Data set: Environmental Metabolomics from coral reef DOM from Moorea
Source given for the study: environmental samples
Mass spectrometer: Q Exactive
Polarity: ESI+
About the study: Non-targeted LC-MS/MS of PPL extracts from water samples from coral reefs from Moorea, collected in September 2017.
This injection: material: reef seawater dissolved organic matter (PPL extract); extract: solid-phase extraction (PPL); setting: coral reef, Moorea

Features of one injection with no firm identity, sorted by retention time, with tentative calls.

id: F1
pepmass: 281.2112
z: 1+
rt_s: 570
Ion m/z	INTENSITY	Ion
81.070	19.3	C6H9+
93.070	19.0	C7H9+
95.086	26.6	C7H11+
105.070	20.5	C8H9+
107.086	20.4	C8H11+
109.101	18.0	C8H13+
119.086	20.5	C9H11+
133.101	22.2	C10H13+
147.117	18.6	C11H15+
175.112	19.9
189.128	17.7
203.144	21.4	C14H19O+ (C3H10O2 lost)
221.152	23.8
231.138	21.9
249.149	58.8
263.163	19.7
263.201	16.3	C17H27O2+ (H2O lost)
281.210	100.0	C17H29O3+ (precursor)
$$$$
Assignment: Ion formula C17H29O3+; adduct and structure open. (p = 0.97)

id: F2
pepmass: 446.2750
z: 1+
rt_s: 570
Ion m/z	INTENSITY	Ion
81.070	21.4	C6H9+
99.044	7.1	C5H7O2+
101.060	9.0	C5H9O2+
107.086	6.2	C8H11+
109.102	7.8	C8H13+
111.044	24.3	C6H7O2+
119.086	7.0	C9H11+
123.081	14.3	C8H11O+
129.055	41.7	C6H9O3+
147.065	15.3	C6H11O4+
149.096	5.9	C10H13O+
159.081	6.0	C11H11O+
183.102	17.8	C10H15O3+
201.112	82.4	C10H17O4+
329.160	14.5	C16H25O7+
401.217	46.9	C20H33O8+ (C2H7N lost)
411.217	6.1
446.276	100.0	C22H40NO8+ (precursor)
$$$$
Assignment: Likely formula C22H36O8 ([M+NH4]+, ion C22H40NO8+). (p = 0.88)

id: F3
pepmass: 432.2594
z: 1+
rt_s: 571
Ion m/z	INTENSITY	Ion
93.070	17.3	C7H9+
101.060	18.1	C5H9O2+
105.070	4.1	C8H9+
111.044	34.6	C6H7O2+
121.065	6.7	C8H9O+
129.055	44.3	C6H9O3+
147.065	19.1	C6H11O4+
149.060	7.6	C9H9O2+
183.102	20.5	C10H15O3+
201.112	100.0	C10H17O4+
223.113	5.3	C16H15O+
241.122	3.6
255.160	5.5	C14H23O4+
329.159	20.9	C16H25O7+
369.036	8.9
401.218	57.2	C20H33O8+ (CH5N lost)
415.041	11.4
432.260	53.4	C21H38NO8+ (precursor)
$$$$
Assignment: Tentative composition C21H38NO8+. (p = 0.69)

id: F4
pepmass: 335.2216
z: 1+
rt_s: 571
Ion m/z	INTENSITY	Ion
81.070	9.7	C6H9+
89.060	23.4
93.070	10.3	C7H9+
95.086	9.6	C7H11+
105.070	10.0	C8H9+
107.086	8.5	C8H11+
109.101	16.1	C8H13+
119.086	9.3	C9H11+
121.101	9.4	C9H13+
145.101	10.0	C11H13+
201.164	57.2	C15H21+
247.169	8.2	C16H23O2+ (C4H8O2 lost)
271.207	15.0	C19H27O+ (CH2O2 + H2O lost)
275.165	12.5	C17H23O3+ (C3H8O lost)
275.248	18.3
303.243	100.0
317.213	15.9
335.221	10.9	C20H31O4+ (precursor)
$$$$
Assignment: Likely formula C20H30O4 ([M+H]+, ion C20H31O4+). (p = 0.94)

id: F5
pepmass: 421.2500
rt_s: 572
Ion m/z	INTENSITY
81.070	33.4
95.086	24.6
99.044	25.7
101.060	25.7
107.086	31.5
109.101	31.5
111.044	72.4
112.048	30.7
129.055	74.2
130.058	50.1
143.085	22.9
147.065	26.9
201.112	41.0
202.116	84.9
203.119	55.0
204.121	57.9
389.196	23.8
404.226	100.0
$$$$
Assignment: Reads as magnesium adduct ion (MgC18H39NO8+). (p = 0.54)

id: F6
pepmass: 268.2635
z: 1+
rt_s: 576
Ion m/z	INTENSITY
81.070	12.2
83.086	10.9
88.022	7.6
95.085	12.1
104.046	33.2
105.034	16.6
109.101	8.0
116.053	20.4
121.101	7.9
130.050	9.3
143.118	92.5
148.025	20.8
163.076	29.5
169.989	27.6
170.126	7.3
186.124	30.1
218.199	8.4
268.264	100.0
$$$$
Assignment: Tentative composition C17H34NO+. A better scan would help confirm this.

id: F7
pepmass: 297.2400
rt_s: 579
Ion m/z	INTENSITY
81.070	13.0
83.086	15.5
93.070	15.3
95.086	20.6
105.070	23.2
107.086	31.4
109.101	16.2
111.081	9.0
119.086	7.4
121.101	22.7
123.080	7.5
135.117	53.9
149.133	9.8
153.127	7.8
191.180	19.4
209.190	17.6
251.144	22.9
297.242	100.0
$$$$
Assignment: Small ions: 95.086 C7H11+, 93.070 C7H9+, 83.086 C6H11+, 81.070 C6H9+.

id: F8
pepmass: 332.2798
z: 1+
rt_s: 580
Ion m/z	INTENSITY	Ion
81.070	9.6	C6H9+
83.086	20.0	C6H11+
93.070	17.4	C7H9+
95.086	41.9	C7H11+
97.065	13.4	C6H9O+
100.112	10.1
107.086	31.8	C8H11+
109.101	30.5	C8H13+
119.086	7.0	C9H11+
121.101	23.7	C9H13+
125.097	7.8	C8H13O+
135.117	100.0	C10H15+
149.133	12.0	C11H17+
153.127	28.6	C10H17O+
191.180	46.0
209.190	10.2
237.185	6.8	C15H25O2+ (C3H13NO2 lost)
314.215	7.0
$$$$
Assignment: Likely formula C18H34O4 ([M+NH4]+, ion C18H38NO4+). (p = 0.87).
Possible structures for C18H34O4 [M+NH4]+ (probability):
- CC(C)CC(C)(C#CC(C)(CC(C)C)OCCO)OCCO, p=29%
- other, p=71%

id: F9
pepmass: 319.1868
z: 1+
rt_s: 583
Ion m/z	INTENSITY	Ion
84.044	3.2
101.023	7.4	C4H5O3+
111.008	3.6
119.034	3.5
123.117	5.4	C9H15+
129.018	100.0	C5H5O4+
139.003	5.9
143.034	28.8	C6H7O4+
157.013	4.3	C6H5O5+
185.081	38.1	C9H13O4+
$$$$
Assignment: Likely formula C14H23NO6 ([M+NH4]+, ion C14H27N2O6+). Another ion of the same compound would help confirm this. (p = 0.84)

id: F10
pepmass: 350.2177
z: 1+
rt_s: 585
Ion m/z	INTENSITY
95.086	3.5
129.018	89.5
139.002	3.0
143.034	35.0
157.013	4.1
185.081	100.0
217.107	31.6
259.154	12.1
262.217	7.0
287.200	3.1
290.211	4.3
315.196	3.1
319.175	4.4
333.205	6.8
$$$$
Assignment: Precursor loses C3H9NO2 to 259.154. Small ions: 143.034 C6H7O4+, 129.018 C5H5O4+.

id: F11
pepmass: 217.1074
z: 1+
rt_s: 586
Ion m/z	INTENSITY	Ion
101.023	13.0	C4H5O3+
111.008	3.4
111.117	4.2	C8H15+
119.034	13.0	C4H7O4+ (C6H10O lost)
129.018	100.0	C5H5O4+ (C5H12O lost)
143.034	26.5	C6H7O4+ (C4H10O lost)
185.081	6.0	C9H13O4+ (CH4O lost)
$$$$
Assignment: Likely formula C10H16O5 ([M+H]+, ion C10H17O5+). Likely class: Keto acids and derivatives. (p = 0.83)

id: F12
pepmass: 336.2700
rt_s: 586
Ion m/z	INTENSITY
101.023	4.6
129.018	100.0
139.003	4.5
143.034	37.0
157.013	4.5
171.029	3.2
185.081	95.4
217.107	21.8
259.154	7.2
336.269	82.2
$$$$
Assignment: Small ions: 129.018 C5H5O4+.

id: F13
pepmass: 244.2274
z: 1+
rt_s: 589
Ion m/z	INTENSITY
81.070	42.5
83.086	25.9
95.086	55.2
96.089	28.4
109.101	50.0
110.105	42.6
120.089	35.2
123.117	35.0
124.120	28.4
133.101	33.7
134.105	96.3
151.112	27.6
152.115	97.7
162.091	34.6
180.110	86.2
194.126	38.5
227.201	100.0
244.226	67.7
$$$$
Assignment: Likely formula C14H26O2 ([M+NH4]+, ion C14H30NO2+).

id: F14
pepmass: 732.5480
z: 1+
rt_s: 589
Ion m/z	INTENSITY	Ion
97.065	3.2
99.081	5.9	C6H11O+
101.096	4.1	C6H13O+
115.076	14.2	C6H11O2+
117.091	100.0	C6H13O2+
175.133	42.4	C9H19O3+
233.175	13.5	C12H25O4+
447.347	7.5
$$$$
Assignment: [M+NH4]+ of C36H74O13, probably PPG (12), CC(O)COC(C)COC(C)COC(C)COC(C)COC(C)COC(C)COC(C)COC(C)COC(C)COC(C)COC(C)CO. Likely class: Organooxygen compounds. (p = 0.89).
Possible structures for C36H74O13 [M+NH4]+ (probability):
- PPG (12), CC(O)COC(C)COC(C)COC(C)COC(C)COC(C)COC(C)COC(C)COC(C)COC(C)COC(C)COC(C)CO, p=89%
- other, p=11%

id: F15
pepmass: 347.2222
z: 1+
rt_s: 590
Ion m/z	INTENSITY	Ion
111.008	3.2
129.018	100.0	C5H5O4+
139.003	9.0
157.013	15.1
185.081	38.2	C9H13O4+
289.180	3.6
315.195	3.6
347.220	3.9	C21H31O4+ (precursor)
$$$$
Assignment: Likely formula C21H30O4 ([M+H]+, ion C21H31O4+). (p = 0.70)

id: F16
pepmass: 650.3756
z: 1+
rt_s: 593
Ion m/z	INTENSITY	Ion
83.049	16.7	C5H7O+
93.070	5.8	C7H9+
97.065	7.8	C6H9O+
101.060	31.1	C5H9O2+
111.044	100.0	C6H7O2+
115.075	13.4	C6H11O2+
129.055	76.7	C6H9O3+
143.071	63.1	C7H11O3+
147.065	23.2	C6H11O4+
161.081	59.7	C7H13O4+
183.102	47.7	C10H15O3+
201.112	99.4	C10H17O4+
215.128	99.8	C11H19O4+
255.161	6.5
329.158	14.6
361.187	24.3
401.219	30.9
447.347	6.3	C28H47O4+
$$$$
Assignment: Likely formula C31H52O13 ([M+NH4]+, ion C31H56NO13+). (p = 0.90)

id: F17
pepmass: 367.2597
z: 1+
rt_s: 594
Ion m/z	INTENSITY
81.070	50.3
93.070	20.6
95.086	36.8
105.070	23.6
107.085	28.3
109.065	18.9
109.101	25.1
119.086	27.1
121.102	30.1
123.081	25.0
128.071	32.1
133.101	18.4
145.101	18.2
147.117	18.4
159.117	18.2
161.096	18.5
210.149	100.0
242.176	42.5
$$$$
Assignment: Formula candidates: C20H35N2O4+ (score 0.85, explains 100%). The first would be C20H34N2O4 as [M+H]+. If C20H35N2O4+: fragment formulas: 242.176 C13H24NO3+, 210.149 C12H20NO2+, 161.096 C11H13O+, 159.117 C12H15+, 147.117 C11H15+, 145.101 C11H13+, 133.101 C10H13+, 128.071 C6H10NO2+, 123.081 C8H11O+, 121.102 C9H13+, 119.086 C9H11+, 109.101 C8H13+, 109.065 C7H9O+, 107.085 C8H11+, 105.070 C8H9+, 95.086 C7H11+, 93.070 C7H9+, 81.070 C6H9+.

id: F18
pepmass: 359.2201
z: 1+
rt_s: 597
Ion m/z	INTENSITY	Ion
81.070	6.2	C6H9+
93.070	5.3	C7H9+
95.086	6.2	C7H11+
105.070	4.8	C8H9+
107.086	5.8	C8H11+
109.101	10.6	C8H13+
121.102	4.9	C9H13+
131.086	5.4	C10H11+
143.086	4.6	C11H11+
145.101	6.3	C11H13+
147.117	4.6	C11H15+
157.102	5.5	C12H13+
159.117	5.2	C12H15+
169.102	4.7	C13H13+
197.133	5.1	C15H17+
281.190	5.0	C20H25O+ (H7NaO3 lost)
299.201	4.6	C20H27O2+ (H5NaO2 lost)
359.220	100.0	C20H32NaO4+ (precursor)
$$$$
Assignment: Tentative composition C20H32NaO4+. (p = 0.85)

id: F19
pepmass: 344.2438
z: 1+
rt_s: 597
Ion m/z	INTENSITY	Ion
87.044	5.2	C4H7O2+
115.039	100.0	C5H7O3+
133.101	5.0	C10H13+
135.081	6.4	C9H11O+
175.112	3.3
193.123	19.1
225.149	29.1	C13H21O3+
249.185	5.3	C16H25O2+ (C2H9NO3 lost)
281.211	39.5	C17H29O3+ (CH5NO2 lost)
$$$$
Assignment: Tentative composition C18H34NO5+. (p = 0.55)

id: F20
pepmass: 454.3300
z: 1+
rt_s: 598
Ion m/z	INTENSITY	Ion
83.086	1.4	C6H11+
88.076	4.2	C4H10NO+
95.086	1.4	C7H11+
97.101	4.6	C7H13+
102.091	5.9	C5H12NO+
107.085	1.2	C8H11+
115.076	5.3	C6H11O2+
117.055	1.2	C5H9O3+
120.102	15.4	C5H14NO2+
125.096	7.9	C8H13O+
132.102	1.5	C6H14NO2+
135.080	1.1	C9H11O+
149.023	1.2
149.037	1.3	C5H10O3P+
157.123	11.6	C9H17O2+
410.303	2.0	C20H45NO5P+ (C2H4O lost)
447.348	1.3
454.330	100.0	C22H49NO6P+ (precursor)
$$$$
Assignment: Likely formula C22H48NO6P ([M+H]+, ion C22H49NO6P+). A better scan would help confirm this. (p = 0.74)

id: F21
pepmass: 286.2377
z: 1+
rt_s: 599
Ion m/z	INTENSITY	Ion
81.070	8.1	C6H9+
95.086	12.7	C7H11+
107.086	8.4	C8H11+
109.102	14.7	C8H13+
135.081	13.6	C9H11O+
135.117	8.8	C10H15+
137.096	19.0	C9H13O+
149.133	7.6	C11H17+
151.112	11.0	C10H15O+
191.143	12.6	C13H19O+ (C3H13NO2 lost)
191.179	8.4	C14H23+ (C2H9NO3 lost)
193.159	7.6	C13H21O+ (C3H11NO2 lost)
195.138	15.3
226.132	8.7
237.149	11.0
251.201	8.9	C16H27O2+ (H2O + NH3 lost)
254.212	69.0	C15H28NO2+ (CH4O lost)
269.175	100.0
$$$$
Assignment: Tentative composition C16H32NO3+. Another ion of the same compound would help confirm this. (p = 0.55)

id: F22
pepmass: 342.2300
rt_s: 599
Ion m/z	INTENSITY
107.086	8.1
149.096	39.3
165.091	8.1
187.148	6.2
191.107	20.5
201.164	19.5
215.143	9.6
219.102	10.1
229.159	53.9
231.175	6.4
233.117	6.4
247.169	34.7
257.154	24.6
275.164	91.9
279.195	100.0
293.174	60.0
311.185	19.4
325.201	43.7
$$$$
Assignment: Small ions: 149.096 C10H13O+, 107.086 C8H11+.

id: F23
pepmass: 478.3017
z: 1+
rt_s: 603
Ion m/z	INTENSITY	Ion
81.070	5.8	C6H9+
83.086	11.5	C6H11+
93.070	6.4	C7H9+
97.101	39.7	C7H13+
107.086	23.0	C8H11+
125.096	74.7	C8H13O+
135.081	19.1	C9H11O+
153.091	18.1	C9H13O2+
157.123	8.2	C9H17O2+
171.102	14.5	C9H15O3+
189.112	25.9	C9H17O4+
203.128	51.2	C10H19O4+
227.128	48.8	C12H19O4+
259.154	98.6	C13H23O5+
409.121	6.2
414.123	13.6
443.265	100.0	C23H39O8+ (H2O + NH3 lost)
478.308	6.1
$$$$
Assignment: Tentative composition C23H44NO9+.

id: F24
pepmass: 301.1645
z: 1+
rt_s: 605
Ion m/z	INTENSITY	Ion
111.008	11.4	C5H3O3+
139.003	100.0
153.018	7.8	C7H5O4+
157.013	41.4	C6H5O5+
171.029	84.9	C7H7O5+
$$$$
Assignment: Likely formula C15H24O6 ([M+H]+, ion C15H25O6+). (p = 0.85).
Possible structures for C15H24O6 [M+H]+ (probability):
- CCCCOC(=O)C=C(CC(=O)OCCCC)C(=O)OC (in silico), p=10%
- CCCCOC(=O)CC(=CC(=O)OC)C(=O)OCCCC (in silico), p=6%
- other, p=84%

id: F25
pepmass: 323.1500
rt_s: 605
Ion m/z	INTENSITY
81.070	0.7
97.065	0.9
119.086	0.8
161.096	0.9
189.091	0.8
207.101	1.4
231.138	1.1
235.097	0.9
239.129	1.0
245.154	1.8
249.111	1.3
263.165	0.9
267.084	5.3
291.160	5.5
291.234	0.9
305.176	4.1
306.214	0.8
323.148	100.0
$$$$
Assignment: Precursor loses C6H10O5 to 161.096. Small ions: 119.086 C9H11+, 97.065 C6H9O+, 81.070 C6H9+.
